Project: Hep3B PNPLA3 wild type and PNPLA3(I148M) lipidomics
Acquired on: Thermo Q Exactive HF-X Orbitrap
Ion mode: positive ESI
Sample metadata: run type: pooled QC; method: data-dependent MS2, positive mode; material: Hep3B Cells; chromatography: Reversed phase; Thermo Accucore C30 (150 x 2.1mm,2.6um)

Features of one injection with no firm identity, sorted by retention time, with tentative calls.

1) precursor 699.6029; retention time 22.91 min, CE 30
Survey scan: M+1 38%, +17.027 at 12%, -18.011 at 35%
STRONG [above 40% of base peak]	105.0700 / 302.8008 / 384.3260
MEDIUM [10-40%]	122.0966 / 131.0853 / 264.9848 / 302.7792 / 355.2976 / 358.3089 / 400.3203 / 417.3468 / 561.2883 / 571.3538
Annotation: Formula: undetermined. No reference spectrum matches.

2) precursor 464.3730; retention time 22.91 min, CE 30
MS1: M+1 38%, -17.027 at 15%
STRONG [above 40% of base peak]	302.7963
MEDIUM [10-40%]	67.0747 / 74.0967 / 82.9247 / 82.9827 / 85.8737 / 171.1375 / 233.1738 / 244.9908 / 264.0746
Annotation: Best ion formula, uncertain: C28H50NO4+. Some main peaks are unassigned, so the spectrum may be mixed.

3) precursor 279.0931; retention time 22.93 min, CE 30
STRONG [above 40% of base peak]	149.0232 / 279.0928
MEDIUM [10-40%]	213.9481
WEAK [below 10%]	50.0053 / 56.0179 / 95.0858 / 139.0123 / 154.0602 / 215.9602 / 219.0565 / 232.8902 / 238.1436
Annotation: Formula: undetermined. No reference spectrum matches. The spectrum may be mixed.

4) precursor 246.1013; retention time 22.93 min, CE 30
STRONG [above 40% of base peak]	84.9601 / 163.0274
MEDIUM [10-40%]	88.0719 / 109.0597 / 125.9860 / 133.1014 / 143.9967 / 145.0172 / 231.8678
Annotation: Reads as calcium adduct ion (CaC9H20NO4+).

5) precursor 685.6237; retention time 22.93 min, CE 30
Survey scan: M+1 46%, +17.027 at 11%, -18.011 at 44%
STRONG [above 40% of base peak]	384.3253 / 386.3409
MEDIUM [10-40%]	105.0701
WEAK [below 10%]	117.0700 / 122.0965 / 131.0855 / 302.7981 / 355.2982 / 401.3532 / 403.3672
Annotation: Best ion formula, uncertain: C44H81N2O3+.

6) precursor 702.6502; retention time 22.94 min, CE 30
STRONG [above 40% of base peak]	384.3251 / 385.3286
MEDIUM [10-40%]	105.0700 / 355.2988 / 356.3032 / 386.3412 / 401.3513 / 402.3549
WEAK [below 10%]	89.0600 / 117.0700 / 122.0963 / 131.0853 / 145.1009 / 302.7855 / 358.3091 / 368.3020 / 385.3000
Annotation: Formula: undetermined. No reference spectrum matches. The spectrum may be mixed.

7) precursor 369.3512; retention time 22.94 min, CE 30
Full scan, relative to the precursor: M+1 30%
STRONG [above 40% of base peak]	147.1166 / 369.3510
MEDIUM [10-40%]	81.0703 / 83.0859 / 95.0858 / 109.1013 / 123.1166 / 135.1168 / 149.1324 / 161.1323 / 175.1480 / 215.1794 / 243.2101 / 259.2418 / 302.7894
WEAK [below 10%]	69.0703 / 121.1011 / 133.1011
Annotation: Tentatively 5-beta-cholestan-3-beta,6-beta-diol, CC(C)CCCC(C)C1CCC2C3CC(O)C4CC(O)CCC4(C)C3CCC12C or a related isomer (C27H48O2, [M+H-2H2O]+). Class: Steroids and steroid derivatives.
Peaks: 369.3510 C27H45+ (precursor) | 259.2418 C19H31+ (loss of C8H14) | 215.1794 C16H23+ (loss of C11H22) | 175.1480 C13H19+ (loss of C14H26) | 161.1323 C12H17+ | 149.1324 C11H17+ | 147.1166 C11H15+ | 135.1168 C10H15+ | 133.1011 C10H13+ | 123.1166 C9H15+ | 121.1011 C9H13+ | 109.1013 C8H13+ | 95.0858 C7H11+ | 83.0859 C6H11+ | 81.0703 C6H9+ | 69.0703 C5H9+
Possible structures (probability): Cholesterol, CC(C)CCCC(C)C1CCC2C3CC=C4CC(O)CCC4(C)C3CCC12C as [M+H-H2O]+: 30% | 5-beta-cholestan-3-beta,6-beta-diol, CC(C)CCCC(C)C1CCC2C3CC(O)C4CC(O)CCC4(C)C3CCC12C as [M+H-2H2O]+: 5% | something else: 65%

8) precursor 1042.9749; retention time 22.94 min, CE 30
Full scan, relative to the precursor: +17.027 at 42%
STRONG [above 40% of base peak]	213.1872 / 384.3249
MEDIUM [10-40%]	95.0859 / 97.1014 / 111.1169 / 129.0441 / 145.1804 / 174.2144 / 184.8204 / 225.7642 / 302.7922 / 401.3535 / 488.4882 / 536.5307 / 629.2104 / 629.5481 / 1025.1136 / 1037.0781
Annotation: Formula: undetermined. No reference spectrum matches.
